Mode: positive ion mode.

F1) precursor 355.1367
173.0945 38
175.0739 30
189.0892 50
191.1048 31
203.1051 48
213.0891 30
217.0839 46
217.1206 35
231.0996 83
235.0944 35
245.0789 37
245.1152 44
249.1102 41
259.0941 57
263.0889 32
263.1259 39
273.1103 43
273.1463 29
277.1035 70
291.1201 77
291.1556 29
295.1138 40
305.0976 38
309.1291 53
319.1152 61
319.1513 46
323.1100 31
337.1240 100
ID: Mass differences fit CH4O to 323.1100, 2 H2O to 319.1152, CH2O2 + H2O to 291.1201, C6H12O6 to 175.0739. Observed at 4.2 min.

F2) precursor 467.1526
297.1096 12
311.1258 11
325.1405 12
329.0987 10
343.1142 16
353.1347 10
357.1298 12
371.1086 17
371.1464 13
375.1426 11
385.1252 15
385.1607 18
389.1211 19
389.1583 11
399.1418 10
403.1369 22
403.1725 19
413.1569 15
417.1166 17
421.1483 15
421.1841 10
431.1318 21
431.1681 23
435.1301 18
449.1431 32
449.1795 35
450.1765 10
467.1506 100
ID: Likely formula C22H26O11 ([M+H]+, ion C22H27O11+). Observed at 4.2 min.

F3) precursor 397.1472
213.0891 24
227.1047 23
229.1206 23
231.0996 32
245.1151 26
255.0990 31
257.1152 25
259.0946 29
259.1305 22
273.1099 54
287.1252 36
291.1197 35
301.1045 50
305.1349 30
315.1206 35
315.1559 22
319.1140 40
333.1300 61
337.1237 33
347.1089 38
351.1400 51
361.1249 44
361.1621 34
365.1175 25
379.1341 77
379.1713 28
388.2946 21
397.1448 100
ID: Likely formula C19H24O9 ([M+H]+, ion C19H25O9+). Observed at 4.2 min.
Assigned peaks: 213.0891 = C14H13O2+; 227.1047 = C15H15O2+; 229.1206 = C15H17O2+; 231.0996 = C14H15O3+; 245.1151 = C15H17O3+; 255.0990 = C16H15O3+; 257.1152 = C16H17O3+; 259.0946 = C15H15O4+; 259.1305 = C16H19O3+; 273.1099 = C16H17O4+; 287.1252 = C17H19O4+; 291.1197 = C16H19O5+; 301.1045 = C17H17O5+; 315.1206 = C18H19O5+; 333.1300 = C18H21O6+; 347.1089 = C18H19O7+; 351.1400 = C18H23O7+; 361.1249 = C19H21O7+; 397.1448 = C19H25O9+ precursor

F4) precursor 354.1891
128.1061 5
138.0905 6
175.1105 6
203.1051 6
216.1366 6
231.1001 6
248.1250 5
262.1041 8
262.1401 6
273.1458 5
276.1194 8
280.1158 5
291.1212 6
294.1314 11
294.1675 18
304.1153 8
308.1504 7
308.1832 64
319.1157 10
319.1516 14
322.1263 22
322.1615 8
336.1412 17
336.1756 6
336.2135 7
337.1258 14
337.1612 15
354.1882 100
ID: Likely formula C18H27NO6 ([M+H]+, ion C18H28NO6+). Observed at 4.4 min.
Assigned peaks: 128.1061 = C7H14NO+; 138.0905 = C8H12NO+; 175.1105 = C12H15O+; 203.1051 = C13H15O2+; 216.1366 = C14H18NO+; 273.1458 = C17H21O3+; 280.1158 = C14H18NO5+; 291.1212 = C16H19O5+; 294.1314 = C15H20NO5+; 294.1675 = C16H24NO4+; 308.1832 = C17H26NO4+; 319.1516 = C18H23O5+; 322.1615 = C17H24NO5+; 337.1612 = C18H25O6+; 354.1882 = C18H28NO6+ precursor

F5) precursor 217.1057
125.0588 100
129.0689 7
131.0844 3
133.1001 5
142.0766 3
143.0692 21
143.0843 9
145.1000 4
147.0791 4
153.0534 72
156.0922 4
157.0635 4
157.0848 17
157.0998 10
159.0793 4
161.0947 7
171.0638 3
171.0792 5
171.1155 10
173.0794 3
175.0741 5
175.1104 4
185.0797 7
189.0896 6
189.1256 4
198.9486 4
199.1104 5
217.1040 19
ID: Best ion formula, uncertain: C10H17O5+. This spectrum alone may not be enough to confirm it. Observed at 4.6 min.
Assigned peaks: 125.0588 = C7H9O2+; 143.0692 = C7H11O3+; 153.0534 = C8H9O3+; 157.0848 = C8H13O3+; 185.0797 = C9H13O4+; 217.1040 = C10H17O5+ precursor

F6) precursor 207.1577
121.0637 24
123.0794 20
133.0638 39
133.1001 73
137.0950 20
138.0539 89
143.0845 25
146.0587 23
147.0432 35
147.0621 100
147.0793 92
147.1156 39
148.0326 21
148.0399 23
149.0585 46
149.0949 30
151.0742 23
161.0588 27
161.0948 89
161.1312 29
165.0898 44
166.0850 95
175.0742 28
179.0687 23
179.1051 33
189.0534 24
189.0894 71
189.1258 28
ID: No confident match or formula. Observed at 4.6 min.

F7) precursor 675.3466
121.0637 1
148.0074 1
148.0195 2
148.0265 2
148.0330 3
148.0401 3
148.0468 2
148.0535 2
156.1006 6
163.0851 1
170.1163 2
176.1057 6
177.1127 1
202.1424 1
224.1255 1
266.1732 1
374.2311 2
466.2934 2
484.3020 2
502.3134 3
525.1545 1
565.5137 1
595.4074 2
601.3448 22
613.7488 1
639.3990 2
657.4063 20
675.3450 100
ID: Mass differences fit C2H2O3 to 601.3448. Fragments with one fitting formula: 170.1163 C9H16NO2+, 156.1006 C8H14NO2+, 121.0637 C8H9O+. Observed at 4.7 min.

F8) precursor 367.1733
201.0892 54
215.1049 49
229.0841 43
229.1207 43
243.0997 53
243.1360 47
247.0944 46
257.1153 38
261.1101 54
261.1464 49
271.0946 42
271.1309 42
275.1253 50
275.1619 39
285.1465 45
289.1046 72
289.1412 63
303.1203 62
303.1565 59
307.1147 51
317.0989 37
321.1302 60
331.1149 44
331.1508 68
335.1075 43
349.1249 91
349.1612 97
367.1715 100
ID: Likely formula C19H26O7 ([M+H]+, ion C19H27O7+). Observed at 4.8 min.
Assigned peaks: 201.0892 = C13H13O2+; 215.1049 = C14H15O2+; 229.1207 = C15H17O2+; 243.1360 = C16H19O2+; 247.0944 = C14H15O4+; 257.1153 = C16H17O3+; 261.1101 = C15H17O4+; 261.1464 = C16H21O3+; 271.0946 = C16H15O4+; 271.1309 = C17H19O3+; 275.1253 = C16H19O4+; 275.1619 = C17H23O3+; 285.1465 = C18H21O3+; 289.1046 = C16H17O5+; 289.1412 = C17H21O4+; 303.1203 = C17H19O5+; 303.1565 = C18H23O4+; 307.1147 = C16H19O6+; 321.1302 = C17H21O6+; 331.1508 = C19H23O5+; 349.1612 = C19H25O6+; 367.1715 = C19H27O7+ precursor

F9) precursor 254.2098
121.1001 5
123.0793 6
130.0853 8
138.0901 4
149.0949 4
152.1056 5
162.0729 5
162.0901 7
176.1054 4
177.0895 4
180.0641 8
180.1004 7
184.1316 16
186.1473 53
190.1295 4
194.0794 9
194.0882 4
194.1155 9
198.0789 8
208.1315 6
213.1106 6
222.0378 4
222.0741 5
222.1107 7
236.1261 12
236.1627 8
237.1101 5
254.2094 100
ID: Best ion formula, uncertain: C15H28NO2+. Observed at 4.9 min.

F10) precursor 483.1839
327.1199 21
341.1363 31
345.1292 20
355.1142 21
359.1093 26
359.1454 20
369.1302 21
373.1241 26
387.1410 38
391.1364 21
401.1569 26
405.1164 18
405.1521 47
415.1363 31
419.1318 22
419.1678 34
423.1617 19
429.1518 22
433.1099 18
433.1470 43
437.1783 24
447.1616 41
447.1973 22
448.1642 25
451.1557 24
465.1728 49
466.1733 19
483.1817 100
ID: Likely formula C23H30O11 ([M+H]+, ion C23H31O11+). Observed at 4.9 min.
Assigned peaks: 341.1363 = C20H21O5+; 355.1142 = C20H19O6+; 359.1454 = C20H23O6+; 369.1302 = C21H21O6+; 387.1410 = C21H23O7+; 391.1364 = C20H23O8+; 401.1569 = C22H25O7+; 405.1521 = C21H25O8+; 415.1363 = C22H23O8+; 419.1318 = C21H23O9+; 419.1678 = C22H27O8+; 423.1617 = C21H27O9+; 429.1518 = C23H25O8+; 433.1470 = C22H25O9+; 437.1783 = C22H29O9+; 447.1616 = C23H27O9+; 451.1557 = C22H27O10+; 465.1728 = C23H29O10+; 483.1817 = C23H31O11+ precursor

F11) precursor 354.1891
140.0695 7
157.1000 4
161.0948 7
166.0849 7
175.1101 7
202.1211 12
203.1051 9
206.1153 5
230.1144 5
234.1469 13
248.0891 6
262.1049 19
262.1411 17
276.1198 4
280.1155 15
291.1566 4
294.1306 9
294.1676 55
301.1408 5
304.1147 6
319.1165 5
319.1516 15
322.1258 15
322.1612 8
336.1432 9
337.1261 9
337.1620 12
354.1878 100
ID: Likely formula C18H27NO6 ([M+H]+, ion C18H28NO6+). Observed at 4.9 min.
Assigned peaks: 140.0695 = C7H10NO2+; 157.1000 = C12H13+; 161.0948 = C11H13O+; 166.0849 = C9H12NO2+; 175.1101 = C12H15O+; 202.1211 = C13H16NO+; 203.1051 = C13H15O2+; 206.1153 = C12H16NO2+; 234.1469 = C14H20NO2+; 262.1411 = C15H20NO3+; 280.1155 = C14H18NO5+; 291.1566 = C17H23O4+; 294.1306 = C15H20NO5+; 294.1676 = C16H24NO4+; 301.1408 = C18H21O4+; 319.1516 = C18H23O5+; 337.1620 = C18H25O6+; 354.1878 = C18H28NO6+ precursor
Possible structures for C18H27NO6 [M+H]+ (probability): COC(=O)CC1C(C(C)=CC=CC(C)C(=O)OC)CNC1C(=O)OC (in silico) 12%; not listed 88%

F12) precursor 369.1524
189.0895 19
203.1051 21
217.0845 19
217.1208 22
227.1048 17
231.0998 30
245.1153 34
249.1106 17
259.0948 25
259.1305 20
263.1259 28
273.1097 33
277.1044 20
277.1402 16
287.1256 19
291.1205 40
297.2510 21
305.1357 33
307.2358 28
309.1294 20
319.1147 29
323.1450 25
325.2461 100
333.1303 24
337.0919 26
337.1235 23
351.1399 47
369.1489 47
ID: Likely formula C18H24O8 ([M+H]+, ion C18H25O8+). Observed at 5.0 min.
Assigned peaks: 189.0895 = C12H13O2+; 203.1051 = C13H15O2+; 217.0845 = C13H13O3+; 217.1208 = C14H17O2+; 227.1048 = C15H15O2+; 231.0998 = C14H15O3+; 245.1153 = C15H17O3+; 249.1106 = C14H17O4+; 259.0948 = C15H15O4+; 259.1305 = C16H19O3+; 263.1259 = C15H19O4+; 273.1097 = C16H17O4+; 277.1044 = C15H17O5+; 287.1256 = C17H19O4+; 291.1205 = C16H19O5+; 305.1357 = C17H21O5+; 319.1147 = C17H19O6+; 333.1303 = C18H21O6+; 369.1489 = C18H25O8+ precursor

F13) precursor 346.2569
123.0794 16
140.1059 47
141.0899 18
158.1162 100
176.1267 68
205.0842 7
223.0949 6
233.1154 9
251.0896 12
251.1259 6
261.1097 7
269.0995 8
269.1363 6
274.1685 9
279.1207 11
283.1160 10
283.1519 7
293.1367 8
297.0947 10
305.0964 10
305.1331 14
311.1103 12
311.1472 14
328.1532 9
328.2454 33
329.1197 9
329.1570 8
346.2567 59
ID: Likely formula C18H35NO5 ([M+H]+, ion C18H36NO5+). A better scan would help confirm this. Observed at 5.0 min.
Assigned peaks: 123.0794 = C8H11O+; 140.1059 = C8H14NO+; 141.0899 = C8H13O2+; 158.1162 = C8H16NO2+; 176.1267 = C8H18NO3+; 328.2454 = C18H34NO4+; 346.2567 = C18H36NO5+ precursor

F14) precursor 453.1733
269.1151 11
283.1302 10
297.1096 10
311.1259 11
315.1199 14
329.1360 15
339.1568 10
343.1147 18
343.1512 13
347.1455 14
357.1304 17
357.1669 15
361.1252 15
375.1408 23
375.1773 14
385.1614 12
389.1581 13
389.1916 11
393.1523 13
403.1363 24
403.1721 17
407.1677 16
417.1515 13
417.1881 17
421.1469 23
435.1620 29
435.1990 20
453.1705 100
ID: Likely formula C22H28O10 ([M+H]+, ion C22H29O10+). Observed at 5.7 min.
Assigned peaks: 269.1151 = C17H17O3+; 283.1302 = C18H19O3+; 311.1259 = C19H19O4+; 315.1199 = C18H19O5+; 329.1360 = C19H21O5+; 339.1568 = C21H23O4+; 343.1147 = C19H19O6+; 343.1512 = C20H23O5+; 347.1455 = C19H23O6+; 357.1304 = C20H21O6+; 357.1669 = C21H25O5+; 361.1252 = C19H21O7+; 375.1408 = C20H23O7+; 375.1773 = C21H27O6+; 393.1523 = C20H25O8+; 403.1363 = C21H23O8+; 407.1677 = C21H27O8+; 417.1515 = C22H25O8+; 421.1469 = C21H25O9+; 435.1620 = C22H27O9+; 453.1705 = C22H29O10+ precursor

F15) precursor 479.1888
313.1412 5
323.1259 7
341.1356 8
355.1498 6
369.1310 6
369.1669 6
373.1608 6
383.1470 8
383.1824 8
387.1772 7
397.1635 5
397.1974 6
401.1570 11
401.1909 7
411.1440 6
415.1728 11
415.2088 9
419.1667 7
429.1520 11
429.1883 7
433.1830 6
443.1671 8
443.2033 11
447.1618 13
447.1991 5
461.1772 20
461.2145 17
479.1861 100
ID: Likely formula C24H30O10 ([M+H]+, ion C24H31O10+). Observed at 5.8 min.
Assigned peaks: 313.1412 = C19H21O4+; 341.1356 = C20H21O5+; 369.1310 = C21H21O6+; 369.1669 = C22H25O5+; 373.1608 = C21H25O6+; 383.1470 = C22H23O6+; 383.1824 = C23H27O5+; 387.1772 = C22H27O6+; 401.1570 = C22H25O7+; 415.1728 = C23H27O7+; 419.1667 = C22H27O8+; 429.1520 = C23H25O8+; 433.1830 = C23H29O8+; 443.1671 = C24H27O8+; 447.1618 = C23H27O9+; 461.1772 = C24H29O9+; 479.1861 = C24H31O10+ precursor

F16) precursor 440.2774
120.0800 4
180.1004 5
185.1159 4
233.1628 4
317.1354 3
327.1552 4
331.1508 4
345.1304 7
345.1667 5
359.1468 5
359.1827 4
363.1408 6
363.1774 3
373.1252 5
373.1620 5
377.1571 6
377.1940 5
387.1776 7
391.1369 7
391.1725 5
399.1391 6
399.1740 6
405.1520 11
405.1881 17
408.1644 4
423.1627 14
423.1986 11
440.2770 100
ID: Fragments with one fitting formula: 120.0800 C8H10N+. Observed at 5.9 min.

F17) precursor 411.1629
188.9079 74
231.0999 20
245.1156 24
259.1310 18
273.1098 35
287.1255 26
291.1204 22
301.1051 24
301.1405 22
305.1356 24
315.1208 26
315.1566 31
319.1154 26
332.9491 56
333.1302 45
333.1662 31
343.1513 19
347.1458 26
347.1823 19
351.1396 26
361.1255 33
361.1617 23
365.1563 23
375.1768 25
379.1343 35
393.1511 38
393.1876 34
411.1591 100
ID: Mass differences fit H2O to 393.1511, CH2O2 to 365.1563, CH2O2 + H2O to 347.1458, C6H12O6 to 231.0999. Observed at 5.9 min.

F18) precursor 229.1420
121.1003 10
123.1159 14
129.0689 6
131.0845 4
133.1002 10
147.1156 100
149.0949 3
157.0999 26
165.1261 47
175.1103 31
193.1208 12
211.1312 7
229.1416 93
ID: Tentatively the lipid FA 12:2;O2 (C12H20O4, [M+H]+). Observed at 5.9 min.
Assigned peaks: 121.1003 = C9H13+; 123.1159 = C9H15+; 129.0689 = C10H9+; 131.0845 = C10H11+; 133.1002 = C10H13+; 147.1156 = C11H15+; 157.0999 = C12H13+; 165.1261 = C11H17O+; 175.1103 = C12H15O+; 193.1208 = C12H17O2+; 211.1312 = C12H19O3+; 229.1416 = C12H21O4+ precursor

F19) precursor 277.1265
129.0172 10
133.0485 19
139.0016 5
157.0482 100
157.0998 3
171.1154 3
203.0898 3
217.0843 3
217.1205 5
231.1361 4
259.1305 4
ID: [M+H]+ of C12H20O7; best candidate, uncertain: Triethyl citrate, CCOC(=O)CC(O)(CC(=O)OCC)C(=O)OCC. Observed at 6.0 min.
Assigned peaks: 129.0172 = C5H5O4+; 133.0485 = C5H9O4+; 157.0482 = C7H9O4+
Possible structures for C12H20O7 [M+H]+ (probability): Triethyl citrate, CCOC(=O)CC(O)(CC(=O)OCC)C(=O)OCC 61%; not listed 39%

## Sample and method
Listed for the study as a whole: Synechococcus, environmental samples
Acquired on: Orbitrap Fusion
Preparation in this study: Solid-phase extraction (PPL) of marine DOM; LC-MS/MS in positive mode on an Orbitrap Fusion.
Method: positive mode MS2, Orbitrap Fusion
Material: marine DOM (PPL extract)
Title: DOM Interlab-LCMS 2021 - lab20
Keywords: DOM, Inter-Lab study
